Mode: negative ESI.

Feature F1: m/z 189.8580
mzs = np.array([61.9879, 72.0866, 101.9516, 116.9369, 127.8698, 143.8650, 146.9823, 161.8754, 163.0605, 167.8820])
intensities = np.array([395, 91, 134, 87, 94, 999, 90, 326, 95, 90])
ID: Reads as inorganic or metal-containing ion. This scan alone may not settle the call. Estimated probability 0.78. Elutes at 196 s. Energy setting: 35.

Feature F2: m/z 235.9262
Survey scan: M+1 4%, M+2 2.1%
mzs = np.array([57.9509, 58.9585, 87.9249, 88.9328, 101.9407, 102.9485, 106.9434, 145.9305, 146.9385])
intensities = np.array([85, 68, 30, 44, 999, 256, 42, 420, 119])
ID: Reads as inorganic or metal-containing ion. Estimated probability 0.80. Elutes at 195 s. Energy setting: 35.

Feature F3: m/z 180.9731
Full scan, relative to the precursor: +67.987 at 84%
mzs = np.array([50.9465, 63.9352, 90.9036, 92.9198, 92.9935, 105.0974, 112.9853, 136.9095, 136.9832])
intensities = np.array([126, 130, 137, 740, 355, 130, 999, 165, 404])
annotation = ["", "", "", "", "", "", "C2F3O2- (CHNaO2 lost)", "", "C2HF3NaO2- (CO2 lost)"]
ID: Likely Trifluoroacetic acid, O=C(O)C(F)(F)F (C2HF3O2, [M-H+HCOONa]-). Likely class: Carboxylic acids and derivatives. Another ion of the same compound would help confirm this. Estimated probability 0.75. Elutes at 196 s. Energy setting: 35.

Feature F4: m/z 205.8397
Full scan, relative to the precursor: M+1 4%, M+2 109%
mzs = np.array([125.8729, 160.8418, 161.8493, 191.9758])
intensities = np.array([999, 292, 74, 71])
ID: Reads as inorganic or metal-containing ion. Estimated probability 0.80. Elutes at 192 s. Energy setting: 35.

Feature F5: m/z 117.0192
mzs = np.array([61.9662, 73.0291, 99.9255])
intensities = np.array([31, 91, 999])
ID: Reads as inorganic or metal-containing ion. Estimated probability 0.65. The spectrum may be mixed. Elutes at 194 s. Energy setting: 35.

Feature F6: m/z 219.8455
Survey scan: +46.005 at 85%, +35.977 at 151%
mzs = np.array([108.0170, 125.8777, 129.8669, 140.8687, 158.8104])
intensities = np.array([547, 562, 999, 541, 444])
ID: Reads as inorganic or metal-containing ion. Estimated probability 0.65. Elutes at 192 s. Energy setting: 35.

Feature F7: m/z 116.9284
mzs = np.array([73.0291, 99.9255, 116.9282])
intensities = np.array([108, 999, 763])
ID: Reads as inorganic or metal-containing ion. Estimated probability 0.65. Elutes at 195 s. Energy setting: 35.

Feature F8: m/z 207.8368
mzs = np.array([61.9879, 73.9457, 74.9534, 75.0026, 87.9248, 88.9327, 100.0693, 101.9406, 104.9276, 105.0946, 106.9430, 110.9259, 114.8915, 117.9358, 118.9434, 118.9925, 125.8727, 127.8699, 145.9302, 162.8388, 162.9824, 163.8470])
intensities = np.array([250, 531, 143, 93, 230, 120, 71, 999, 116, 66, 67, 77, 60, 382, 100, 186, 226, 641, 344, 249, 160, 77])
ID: Reads as inorganic or metal-containing ion. Estimated probability 0.80. The spectrum may be mixed. Elutes at 192 s. Energy setting: 35.

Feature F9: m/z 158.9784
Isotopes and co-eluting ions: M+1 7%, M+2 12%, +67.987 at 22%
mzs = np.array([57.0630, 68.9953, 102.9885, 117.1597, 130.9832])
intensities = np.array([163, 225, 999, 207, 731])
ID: Probably not a sample metabolite as such: magnesium adduct ion, MgC3H3O6-. This scan alone may not settle the call. Estimated probability 0.84. Elutes at 194 s. Energy setting: 35.

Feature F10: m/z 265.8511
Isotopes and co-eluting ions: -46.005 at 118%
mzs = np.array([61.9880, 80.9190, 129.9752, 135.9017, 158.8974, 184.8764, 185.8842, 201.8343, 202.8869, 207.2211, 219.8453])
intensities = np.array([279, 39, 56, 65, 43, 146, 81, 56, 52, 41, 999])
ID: Reads as inorganic or metal-containing ion. Estimated probability 0.80. Elutes at 192 s. Energy setting: 35.

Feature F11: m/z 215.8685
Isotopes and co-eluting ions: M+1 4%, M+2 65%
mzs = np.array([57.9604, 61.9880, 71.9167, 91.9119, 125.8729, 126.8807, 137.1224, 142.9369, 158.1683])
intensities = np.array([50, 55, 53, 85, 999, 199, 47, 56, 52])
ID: Reads as inorganic or metal-containing ion. Estimated probability 0.80. Elutes at 193 s. Energy setting: 35.

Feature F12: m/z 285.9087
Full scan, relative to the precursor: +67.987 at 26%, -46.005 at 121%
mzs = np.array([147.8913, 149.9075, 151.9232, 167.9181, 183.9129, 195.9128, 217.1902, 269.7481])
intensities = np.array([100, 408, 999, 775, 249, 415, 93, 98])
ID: Reads as inorganic or metal-containing ion. Estimated probability 0.80. Elutes at 194 s. Energy setting: 35.

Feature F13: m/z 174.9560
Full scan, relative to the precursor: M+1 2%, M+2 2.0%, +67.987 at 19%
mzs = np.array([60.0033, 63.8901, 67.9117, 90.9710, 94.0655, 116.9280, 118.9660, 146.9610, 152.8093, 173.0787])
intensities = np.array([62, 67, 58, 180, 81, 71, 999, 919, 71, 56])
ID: Probably not a sample metabolite as such: calcium adduct ion, CaC3H3O6-. Estimated probability 0.89. Elutes at 195 s. Energy setting: 35.

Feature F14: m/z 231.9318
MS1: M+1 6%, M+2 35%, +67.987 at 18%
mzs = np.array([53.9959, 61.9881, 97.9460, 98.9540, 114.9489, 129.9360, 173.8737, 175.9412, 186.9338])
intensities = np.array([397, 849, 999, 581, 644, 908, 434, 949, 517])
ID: Reads as inorganic or metal-containing ion. Estimated probability 0.80. Elutes at 193 s. Energy setting: 35.

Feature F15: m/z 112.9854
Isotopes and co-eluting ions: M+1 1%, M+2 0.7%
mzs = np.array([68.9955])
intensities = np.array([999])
annotation = ["CF3- (CO2 lost)"]
ID: [M-H]- of C2HF3O2; best candidate, uncertain: Trifluoroacetic acid, O=C(O)C(F)(F)F. Likely class: Carboxylic acids and derivatives. Estimated probability 0.51. Elutes at 193 s. Energy setting: 35.
Chance of each structure for C2HF3O2 [M-H]-: Trifluoroacetic acid, O=C(O)C(F)(F)F 0.51; something else 0.49

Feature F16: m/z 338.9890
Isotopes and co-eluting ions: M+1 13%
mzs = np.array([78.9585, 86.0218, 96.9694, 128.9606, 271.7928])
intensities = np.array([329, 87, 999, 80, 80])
annotation = ["O3P-", "", "H2O4P-", "", ""]
ID: Tentatively Glucose-1,6-diphosphate, O=P(O)(O)OCC1OC(OP(=O)(O)O)C(O)C(O)C1O or a related isomer (C6H14O12P2, [M-H]-). Estimated probability 0.52. Elutes at 192 s. Energy setting: 35.
Chance of each structure for C6H14O12P2 [M-H]-: Fructose 2,6-bisphosphate, O=P(O)(O)OCC1OC(CO)(OP(=O)(O)O)C(O)C1O 0.30; Glucose-1,6-diphosphate, O=P(O)(O)OCC1OC(OP(=O)(O)O)C(O)C(O)C1O 0.17; Fosfructose, O=P(O)(O)OCC1OC(O)(COP(=O)(O)O)C(O)C1O 0.16; 1,6-di-O-phosphono-fructose, O=C(COP(=O)(O)O)C(O)C(O)C(O)COP(=O)(O)O 0.10; something else 0.27

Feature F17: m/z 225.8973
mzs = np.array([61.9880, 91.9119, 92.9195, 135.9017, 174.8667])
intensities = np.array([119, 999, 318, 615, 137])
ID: Reads as inorganic or metal-containing ion. Estimated probability 0.80. Elutes at 194 s. Energy setting: 35.

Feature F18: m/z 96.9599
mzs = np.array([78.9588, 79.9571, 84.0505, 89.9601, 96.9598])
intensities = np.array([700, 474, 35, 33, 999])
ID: Reads as inorganic or metal-containing ion. This scan alone may not settle the call. Estimated probability 0.78. Elutes at 196 s. Energy setting: 35.

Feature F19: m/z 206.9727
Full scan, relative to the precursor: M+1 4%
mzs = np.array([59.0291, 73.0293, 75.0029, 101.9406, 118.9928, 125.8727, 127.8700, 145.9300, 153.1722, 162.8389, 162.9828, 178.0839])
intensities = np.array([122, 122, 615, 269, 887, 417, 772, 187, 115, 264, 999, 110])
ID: Reads as inorganic or metal-containing ion. Estimated probability 0.80. Elutes at 195 s. Energy setting: 35.

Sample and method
Organism or sample type: Vibrio cholerae
Mass spectrometer: Thermo Fusion Orbitrap
Sample: method: rp neg; material: bacterial cells; strain: N16961 background
Dataset: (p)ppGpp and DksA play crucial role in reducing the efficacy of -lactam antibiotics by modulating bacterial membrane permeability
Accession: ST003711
